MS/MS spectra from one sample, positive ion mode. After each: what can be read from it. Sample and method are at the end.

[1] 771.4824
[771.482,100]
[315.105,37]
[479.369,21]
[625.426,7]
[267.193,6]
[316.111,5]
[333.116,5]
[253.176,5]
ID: Ion C39H72NaO13+, likely [M+Na]+ of C39H72O13; structure open. This scan alone may not settle the call. Observed at 998 s.
Fragment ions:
  771.482 C39H72NaO13+ precursor
  625.426 C33H62NaO9+
  479.369 C27H52NaO5+
  315.105 C12H20NaO8+
  267.193 C14H28NaO3+
  253.176 C13H26NaO3+
Chance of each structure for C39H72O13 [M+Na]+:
  CCCCCCCCCCCC(CC(=O)OC(CCCCCCCCCC)CC(=O)O)OC1OC(C)C(O)C(O)C1OC1OC(C)C(O)C(O)C1O (in silico): 10%
  CCCCCCCCCCCC(CC(=O)O)OC(=O)CC(CCCCCCCCCC)OC1OC(C)C(O)C(O)C1OC1OC(C)C(O)C(O)C1O (in silico): 3%
  not listed: 87%

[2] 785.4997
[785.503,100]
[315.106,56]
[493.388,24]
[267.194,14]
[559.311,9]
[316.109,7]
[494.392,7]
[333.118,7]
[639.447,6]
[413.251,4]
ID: Likely CCCCCCCCCCCC(CC(=O)O)OC(=O)CC(CCCCCCCCCCC)OC1OC(C)C(O)C(O)C1OC1OC(C)C(O)C(O)C1O or a close isomer (C40H74O13, [M+Na]+). Likely class: Fatty Acyls. Observed at 1034 s.
Fragment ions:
  785.503 C40H74NaO13+ precursor
  333.118 C14H21O9+
Chance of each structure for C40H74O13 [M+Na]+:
  CCCCCCCCCCCC(CC(=O)O)OC(=O)CC(CCCCCCCCCCC)OC1OC(C)C(O)C(O)C1OC1OC(C)C(O)C(O)C1O: 72%
  not listed: 28%

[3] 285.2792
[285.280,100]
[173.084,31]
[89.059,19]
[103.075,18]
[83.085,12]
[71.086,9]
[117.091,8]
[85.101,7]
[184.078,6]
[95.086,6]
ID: Ion formula C18H37O2+; adduct and structure open. Likely class: Fatty Acyls. Observed at 1036 s.
Fragment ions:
  285.280 C18H37O2+ precursor
  117.091 C6H13O2+
  103.075 C5H11O2+
  95.086 C7H11+
  85.101 C6H13+
  83.085 C6H11+
  71.086 C5H11+

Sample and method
Organism or sample type: Burkholderia thailandensis
Mass spectrometer: impact II
Material: bacterial culture extract
Extract: ethyl acetate (100%)
Tags: microbeMAAST, Burkholderia, Virbrio
Accession: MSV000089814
